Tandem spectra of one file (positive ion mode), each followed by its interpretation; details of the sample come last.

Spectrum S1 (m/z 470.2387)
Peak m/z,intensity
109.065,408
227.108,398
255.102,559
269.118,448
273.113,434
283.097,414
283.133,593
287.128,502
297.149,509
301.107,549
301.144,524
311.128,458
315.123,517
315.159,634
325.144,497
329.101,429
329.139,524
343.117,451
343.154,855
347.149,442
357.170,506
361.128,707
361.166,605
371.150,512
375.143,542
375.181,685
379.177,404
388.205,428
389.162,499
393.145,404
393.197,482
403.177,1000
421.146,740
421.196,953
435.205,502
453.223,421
Ion C23H36NO9+, likely [M+NH4]+ of C23H32O9; structure open. Retention 8.4 min.

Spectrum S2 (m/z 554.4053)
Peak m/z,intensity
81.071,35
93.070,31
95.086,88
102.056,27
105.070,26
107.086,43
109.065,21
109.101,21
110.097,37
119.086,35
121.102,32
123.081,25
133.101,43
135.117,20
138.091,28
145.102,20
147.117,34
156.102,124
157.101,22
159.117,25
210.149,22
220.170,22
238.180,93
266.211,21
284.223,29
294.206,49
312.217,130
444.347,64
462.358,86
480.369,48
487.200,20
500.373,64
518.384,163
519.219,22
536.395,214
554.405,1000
Ion C31H56NO7+, likely [M+H]+ of C31H55NO7; structure open. (p = 0.88). Retention 8.4 min.
Peak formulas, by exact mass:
- 81.071 C6H9+
- 93.070 C7H9+
- 95.086 C7H11+
- 102.056 C4H8NO2+
- 105.070 C8H9+
- 107.086 C8H11+
- 109.065 C7H9O+
- 109.101 C8H13+
- 110.097 C7H12N+
- 119.086 C9H11+
- 121.102 C9H13+
- 123.081 C8H11O+
- 133.101 C10H13+
- 135.117 C10H15+
- 138.091 C8H12NO+
- 145.102 C11H13+
- 147.117 C11H15+
- 156.102 C8H14NO2+
- 157.101 C12H13+
- 159.117 C12H15+
- 210.149 C12H20NO2+
- 220.170 C14H22NO+
- 238.180 C14H24NO2+
- 284.223 C16H30NO3+
- 444.347 C28H46NO3+ loss of C3H10O4
- 462.358 C28H48NO4+ loss of C3H8O3
- 480.369 C28H50NO5+ loss of C3H6O2
- 500.373 C31H50NO4+ loss of 3 H2O
- 518.384 C31H52NO5+ loss of 2 H2O
- 536.395 C31H54NO6+ loss of H2O
- 554.405 precursor

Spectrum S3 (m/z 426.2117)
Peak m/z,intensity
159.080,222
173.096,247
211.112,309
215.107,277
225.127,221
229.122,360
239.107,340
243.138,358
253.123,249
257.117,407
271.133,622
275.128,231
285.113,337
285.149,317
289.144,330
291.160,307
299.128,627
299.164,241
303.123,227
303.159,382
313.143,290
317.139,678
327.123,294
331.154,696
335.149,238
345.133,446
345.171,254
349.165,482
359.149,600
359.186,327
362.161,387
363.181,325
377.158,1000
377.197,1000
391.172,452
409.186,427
Composition C21H32NO8+; not identified further. (p = 0.99). Retention 8.5 min.
Peak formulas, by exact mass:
- 159.080 C11H11O+
- 173.096 C12H13O+
- 211.112 C15H15O+
- 215.107 C14H15O2+
- 225.127 C16H17O+
- 229.122 C15H17O2+ loss of C6H15NO6
- 243.138 C16H19O2+ loss of C5H13NO6
- 275.128 C16H19O4+ loss of C5H13NO4
- 285.149 C18H21O3+ loss of C3H11NO5
- 289.144 C17H21O4+ loss of C4H11NO4
- 291.160 C17H23O4+ loss of C4H9NO4
- 299.128 C18H19O4+ loss of C3H13NO4
- 303.159 C18H23O4+ loss of C3H9NO4
- 313.143 C19H21O4+ loss of C2H11NO4
- 317.139 C18H21O5+ loss of C3H11NO3
- 327.123 C19H19O5+ loss of C2H13NO3
- 331.154 C19H23O5+ loss of C2H9NO3
- 335.149 C18H23O6+ loss of C3H9NO2
- 345.133 C19H21O6+ loss of C2H11NO2
- 345.171 C20H25O5+ loss of CH7NO3
- 349.165 C19H25O6+ loss of C2H7NO2
- 359.149 C20H23O6+ loss of CH9NO2
- 362.161 C19H24NO6+ loss of C2H8O2
- 363.181 C20H27O6+ loss of CH5NO2
- 409.186 C21H29O8+ loss of NH3

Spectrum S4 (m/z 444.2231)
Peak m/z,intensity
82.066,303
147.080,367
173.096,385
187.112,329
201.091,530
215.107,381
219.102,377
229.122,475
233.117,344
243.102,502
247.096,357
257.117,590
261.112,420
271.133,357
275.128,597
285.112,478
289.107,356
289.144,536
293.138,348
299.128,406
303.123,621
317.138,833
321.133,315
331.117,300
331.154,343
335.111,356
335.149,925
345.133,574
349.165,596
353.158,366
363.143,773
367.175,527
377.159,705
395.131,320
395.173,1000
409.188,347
Composition C21H34NO9+; not identified further. (p = 1.00). Retention 8.5 min.
Peak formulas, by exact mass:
- 147.080 C10H11O+
- 187.112 C13H15O+
- 201.091 C13H13O2+
- 215.107 C14H15O2+
- 219.102 C13H15O3+
- 229.122 C15H17O2+
- 233.117 C14H17O3+
- 243.102 C15H15O3+
- 293.138 C16H21O5+ loss of C5H13NO4
- 299.128 C18H19O4+ loss of C3H15NO5
- 317.138 C18H21O5+ loss of C3H13NO4
- 331.154 C19H23O5+ loss of C2H11NO4
- 335.149 C18H23O6+ loss of C3H11NO3
- 345.133 C19H21O6+ loss of C2H13NO3
- 349.165 C19H25O6+ loss of C2H9NO3
- 367.175 C19H27O7+ loss of C2H7NO2
- 377.159 C20H25O7+ loss of CH9NO2
- 409.188 C21H29O8+ loss of H2O + NH3

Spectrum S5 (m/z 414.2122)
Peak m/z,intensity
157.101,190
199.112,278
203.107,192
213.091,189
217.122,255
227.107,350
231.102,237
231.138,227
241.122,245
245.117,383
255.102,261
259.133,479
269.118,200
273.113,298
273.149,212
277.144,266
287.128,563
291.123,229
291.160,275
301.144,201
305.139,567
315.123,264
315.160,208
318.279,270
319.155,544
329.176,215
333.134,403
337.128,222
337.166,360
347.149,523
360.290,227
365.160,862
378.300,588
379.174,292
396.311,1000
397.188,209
Ion C20H32NO8+, likely [M+NH4]+ of C20H28O8; structure open. (p = 0.96). Retention 8.5 min.
Peak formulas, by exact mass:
- 157.101 C12H13+
- 199.112 C14H15O+
- 203.107 C13H15O2+
- 213.091 C14H13O2+
- 217.122 C14H17O2+ loss of C6H15NO6
- 227.107 C15H15O2+ loss of C5H17NO6
- 231.138 C15H19O2+ loss of C5H13NO6
- 269.118 C17H17O3+ loss of C3H15NO5
- 273.149 C17H21O3+ loss of C3H11NO5
- 277.144 C16H21O4+ loss of C4H11NO4
- 287.128 C17H19O4+ loss of C3H13NO4
- 291.160 C17H23O4+ loss of C3H9NO4
- 301.144 C18H21O4+ loss of C2H11NO4
- 305.139 C17H21O5+ loss of C3H11NO3
- 315.123 C18H19O5+ loss of C2H13NO3
- 315.160 C19H23O4+ loss of CH9NO4
- 319.155 C18H23O5+ loss of C2H9NO3
- 333.134 C18H21O6+ loss of C2H11NO2
- 337.166 C18H25O6+ loss of C2H7NO2
- 347.149 C19H23O6+ loss of CH9NO2
- 365.160 C19H25O7+ loss of CH7NO
- 397.188 C20H29O8+ loss of NH3

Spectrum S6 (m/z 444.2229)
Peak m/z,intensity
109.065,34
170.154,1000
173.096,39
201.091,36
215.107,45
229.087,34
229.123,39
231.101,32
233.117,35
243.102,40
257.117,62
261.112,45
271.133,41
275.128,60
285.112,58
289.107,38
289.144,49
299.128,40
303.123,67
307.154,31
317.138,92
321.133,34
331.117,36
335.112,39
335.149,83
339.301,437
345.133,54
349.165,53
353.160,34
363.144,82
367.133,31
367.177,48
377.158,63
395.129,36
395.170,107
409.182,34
Best ion formula, uncertain: C21H34NO9+. (p = 0.84). Retention 8.6 min.
Peak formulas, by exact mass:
- 170.154 C10H20NO+
- 215.107 C14H15O2+
- 299.128 C18H19O4+ loss of C3H15NO5
- 317.138 C18H21O5+ loss of C3H13NO4
- 335.149 C18H23O6+ loss of C3H11NO3
- 345.133 C19H21O6+ loss of C2H13NO3
- 349.165 C19H25O6+ loss of C2H9NO3
- 363.144 C19H23O7+ loss of C2H11NO2
- 367.177 C19H27O7+ loss of C2H7NO2
- 395.170 C20H27O8+ loss of CH7NO

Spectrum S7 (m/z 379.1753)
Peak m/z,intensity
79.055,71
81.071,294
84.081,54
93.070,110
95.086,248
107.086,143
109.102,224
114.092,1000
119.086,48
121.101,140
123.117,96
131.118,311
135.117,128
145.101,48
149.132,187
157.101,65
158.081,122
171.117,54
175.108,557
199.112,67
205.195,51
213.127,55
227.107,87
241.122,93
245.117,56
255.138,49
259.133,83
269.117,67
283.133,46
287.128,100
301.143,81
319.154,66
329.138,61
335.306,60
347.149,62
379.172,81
Best ion formula, uncertain: C20H27O7+. Some main peaks are unassigned, so the spectrum may be mixed. Retention 8.6 min.

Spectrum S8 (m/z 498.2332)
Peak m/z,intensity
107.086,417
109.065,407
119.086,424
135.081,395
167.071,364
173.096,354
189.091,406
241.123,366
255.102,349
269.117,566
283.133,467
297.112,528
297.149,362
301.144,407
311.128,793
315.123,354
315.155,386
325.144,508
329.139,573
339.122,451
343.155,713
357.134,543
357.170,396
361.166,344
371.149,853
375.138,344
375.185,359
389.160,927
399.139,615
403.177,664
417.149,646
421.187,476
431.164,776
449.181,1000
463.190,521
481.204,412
Ion C24H36NO10+, likely [M+NH4]+ of C24H32O10; structure open. (p = 0.83). Retention 8.6 min.
Peak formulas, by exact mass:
- 107.086 C8H11+
- 109.065 C7H9O+
- 119.086 C9H11+
- 135.081 C9H11O+
- 167.071 C9H11O3+
- 173.096 C12H13O+
- 189.091 C12H13O2+
- 241.123 C16H17O2+
- 255.102 C16H15O3+
- 269.117 C17H17O3+
- 301.144 C18H21O4+ loss of C6H15NO6
- 357.170 C21H25O5+ loss of C3H11NO5
- 361.166 C20H25O6+ loss of C4H11NO4
- 371.149 C21H23O6+ loss of C3H13NO4
- 389.160 C21H25O7+ loss of C3H11NO3
- 403.177 C22H27O7+ loss of C2H9NO3
- 421.187 C22H29O8+ loss of C2H7NO2
- 449.181 C23H29O9+ loss of CH7NO

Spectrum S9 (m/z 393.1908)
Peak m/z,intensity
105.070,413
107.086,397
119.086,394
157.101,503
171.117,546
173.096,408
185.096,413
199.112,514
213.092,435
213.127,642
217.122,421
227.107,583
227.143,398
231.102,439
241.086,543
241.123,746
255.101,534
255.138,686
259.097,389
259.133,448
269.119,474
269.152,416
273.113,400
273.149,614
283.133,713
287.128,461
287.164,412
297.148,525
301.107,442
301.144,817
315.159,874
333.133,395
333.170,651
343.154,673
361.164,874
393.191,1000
Ion C21H29O7+, likely [M+H]+ of C21H28O7; structure open. (p = 0.87). Retention 8.6 min.
Peak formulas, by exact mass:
- 105.070 C8H9+
- 107.086 C8H11+
- 119.086 C9H11+
- 157.101 C12H13+
- 171.117 C13H15+
- 173.096 C12H13O+
- 185.096 C13H13O+
- 199.112 C14H15O+ loss of C7H14O6
- 213.092 C14H13O2+ loss of C7H16O5
- 213.127 C15H17O+ loss of C6H12O6
- 217.122 C14H17O2+ loss of C7H12O5
- 227.107 C15H15O2+ loss of C6H14O5
- 227.143 C16H19O+ loss of C5H10O6
- 231.102 C14H15O3+ loss of C7H14O4
- 241.123 C16H17O2+ loss of C5H12O5
- 255.138 C17H19O2+ loss of C4H10O5
- 259.097 C15H15O4+ loss of C6H14O3
- 259.133 C16H19O3+ loss of C5H10O4
- 273.113 C16H17O4+ loss of C5H12O3
- 273.149 C17H21O3+ loss of C4H8O4
- 283.133 C18H19O3+ loss of C3H10O4
- 287.128 C17H19O4+ loss of C4H10O3
- 287.164 C18H23O3+ loss of C3H6O4
- 297.148 C19H21O3+ loss of C2H8O4
- 301.144 C18H21O4+ loss of C3H8O3
- 315.159 C19H23O4+ loss of C2H6O3
- 333.133 C18H21O6+ loss of C3H8O
- 333.170 C19H25O5+ loss of C2H4O2
- 343.154 C20H23O5+ loss of CH6O2
- 393.191 precursor

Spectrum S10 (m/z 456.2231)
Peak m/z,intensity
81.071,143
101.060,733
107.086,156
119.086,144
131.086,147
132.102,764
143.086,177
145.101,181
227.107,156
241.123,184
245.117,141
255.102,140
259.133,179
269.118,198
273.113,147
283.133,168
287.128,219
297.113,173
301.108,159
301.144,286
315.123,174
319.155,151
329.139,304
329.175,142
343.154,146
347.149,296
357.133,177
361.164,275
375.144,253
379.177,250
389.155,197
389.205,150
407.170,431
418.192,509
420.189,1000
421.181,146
Composition C22H34NO9+; not identified further. (p = 0.99). Retention 8.6 min.
Peak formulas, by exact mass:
- 81.071 C6H9+
- 101.060 C5H9O2+
- 107.086 C8H11+
- 119.086 C9H11+
- 131.086 C10H11+
- 143.086 C11H11+
- 145.101 C11H13+
- 227.107 C15H15O2+
- 241.123 C16H17O2+
- 245.117 C15H17O3+
- 259.133 C16H19O3+ loss of C6H15NO6
- 319.155 C18H23O5+ loss of C4H11NO4
- 329.139 C19H21O5+ loss of C3H13NO4
- 329.175 C20H25O4+ loss of C2H9NO5
- 343.154 C20H23O5+ loss of C2H11NO4
- 347.149 C19H23O6+ loss of C3H11NO3
- 357.133 C20H21O6+ loss of C2H13NO3
- 361.164 C20H25O6+ loss of C2H9NO3
- 375.144 C20H23O7+ loss of C2H11NO2
- 379.177 C20H27O7+ loss of C2H7NO2
- 389.205 C18H31NO8+•

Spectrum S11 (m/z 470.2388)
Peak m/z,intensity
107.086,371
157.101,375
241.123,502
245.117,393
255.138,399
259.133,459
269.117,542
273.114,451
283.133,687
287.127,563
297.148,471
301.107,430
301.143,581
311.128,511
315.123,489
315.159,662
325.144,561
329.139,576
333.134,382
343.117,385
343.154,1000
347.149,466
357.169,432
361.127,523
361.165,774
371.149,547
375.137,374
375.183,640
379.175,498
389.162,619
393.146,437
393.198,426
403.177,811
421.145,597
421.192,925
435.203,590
Ion C23H36NO9+, likely [M+NH4]+ of C23H32O9; structure open. Retention 8.7 min.

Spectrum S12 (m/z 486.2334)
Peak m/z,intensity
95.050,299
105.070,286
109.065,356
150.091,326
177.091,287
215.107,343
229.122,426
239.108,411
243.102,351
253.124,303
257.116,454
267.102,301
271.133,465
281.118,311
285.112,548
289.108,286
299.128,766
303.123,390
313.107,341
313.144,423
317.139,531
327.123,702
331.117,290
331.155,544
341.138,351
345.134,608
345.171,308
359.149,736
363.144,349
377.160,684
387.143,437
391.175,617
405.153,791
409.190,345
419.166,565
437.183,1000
Composition C23H36NO10+; not identified further. Retention 8.7 min.

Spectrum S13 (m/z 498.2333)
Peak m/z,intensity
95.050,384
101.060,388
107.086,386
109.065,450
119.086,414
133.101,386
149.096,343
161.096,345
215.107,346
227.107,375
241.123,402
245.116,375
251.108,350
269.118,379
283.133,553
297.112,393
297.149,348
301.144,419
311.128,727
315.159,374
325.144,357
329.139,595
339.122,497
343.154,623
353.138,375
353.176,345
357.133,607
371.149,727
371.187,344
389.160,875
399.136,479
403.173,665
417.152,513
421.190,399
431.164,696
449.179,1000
Ion C24H36NO10+, likely [M+NH4]+ of C24H32O10; structure open. A better scan would help confirm this. (p = 0.91). Retention 8.7 min.
Peak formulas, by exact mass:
- 95.050 C6H7O+
- 101.060 C5H9O2+
- 107.086 C8H11+
- 109.065 C7H9O+
- 119.086 C9H11+
- 133.101 C10H13+
- 149.096 C10H13O+
- 161.096 C11H13O+
- 215.107 C14H15O2+
- 227.107 C15H15O2+
- 241.123 C16H17O2+
- 251.108 C17H15O2+
- 269.118 C17H17O3+
- 301.144 C18H21O4+ loss of C6H15NO6
- 315.159 C19H23O4+ loss of C5H13NO6
- 353.176 C22H25O4+ loss of C2H11NO6
- 371.149 C21H23O6+ loss of C3H13NO4
- 371.187 C22H27O5+ loss of C2H9NO5
- 389.160 C21H25O7+ loss of C3H11NO3

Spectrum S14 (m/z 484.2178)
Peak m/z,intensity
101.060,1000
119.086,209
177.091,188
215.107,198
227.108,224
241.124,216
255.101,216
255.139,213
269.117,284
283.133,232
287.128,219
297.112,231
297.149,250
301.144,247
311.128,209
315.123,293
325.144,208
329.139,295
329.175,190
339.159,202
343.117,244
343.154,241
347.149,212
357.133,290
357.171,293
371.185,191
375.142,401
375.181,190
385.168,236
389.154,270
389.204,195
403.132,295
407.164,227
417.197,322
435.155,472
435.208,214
Best ion formula, uncertain: C23H34NO10+. The call may need more than this one scan. (p = 0.53). Retention 8.7 min.
Peak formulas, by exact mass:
- 101.060 C5H9O2+
- 119.086 C9H11+
- 177.091 C11H13O2+
- 215.107 C14H15O2+
- 227.108 C15H15O2+
- 241.124 C16H17O2+
- 255.101 C16H15O3+
- 255.139 C17H19O2+
- 287.128 C17H19O4+ loss of C6H15NO6
- 301.144 C18H21O4+ loss of C5H13NO6
- 325.144 C20H21O4+ loss of C3H13NO6
- 329.175 C20H25O4+ loss of C3H9NO6
- 339.159 C21H23O4+ loss of C2H11NO6
- 343.154 C20H23O5+ loss of C3H11NO5
- 347.149 C19H23O6+ loss of C4H11NO4
- 357.171 C21H25O5+ loss of C2H9NO5
- 371.185 C22H27O5+ loss of CH7NO5
- 375.181 C21H27O6+ loss of C2H7NO4
- 389.204 C18H31NO8+•

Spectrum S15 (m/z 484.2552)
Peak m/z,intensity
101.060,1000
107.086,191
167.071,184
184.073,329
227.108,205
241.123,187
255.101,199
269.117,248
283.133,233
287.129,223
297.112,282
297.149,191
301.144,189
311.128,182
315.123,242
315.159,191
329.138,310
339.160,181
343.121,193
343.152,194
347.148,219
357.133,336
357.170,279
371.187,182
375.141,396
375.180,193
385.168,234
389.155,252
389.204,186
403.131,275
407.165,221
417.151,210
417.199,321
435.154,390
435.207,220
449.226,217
Low-mass fragments fit 107.086 C8H11+, 101.060 C5H9O2+. Retention 8.7 min.

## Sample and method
Source given for the study: environmental samples
Instrument: Q Exactive
Preparation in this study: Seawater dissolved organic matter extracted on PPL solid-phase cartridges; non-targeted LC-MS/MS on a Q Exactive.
Extract: PPL solid-phase extraction
Setting: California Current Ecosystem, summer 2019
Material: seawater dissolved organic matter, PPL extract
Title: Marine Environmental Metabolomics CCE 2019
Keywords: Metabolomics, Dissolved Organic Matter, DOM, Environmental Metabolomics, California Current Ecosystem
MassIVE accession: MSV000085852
